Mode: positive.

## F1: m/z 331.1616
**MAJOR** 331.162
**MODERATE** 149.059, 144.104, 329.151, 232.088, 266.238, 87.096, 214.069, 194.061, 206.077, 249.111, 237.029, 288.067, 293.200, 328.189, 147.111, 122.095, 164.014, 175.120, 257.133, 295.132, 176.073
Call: Best ion formula, uncertain: C16H24N2NaO4+. Another ion of the same compound would help confirm this. It comes off at 2.7 min.

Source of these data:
Sample origin: Homo sapiens
Acquired on: maXis
Method: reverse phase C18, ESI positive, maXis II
Clinical group: healthy
Extract: methanol-water (1:1)
Material: feces
Data set: twin study
Keywords: fecal, NAFLD, twins
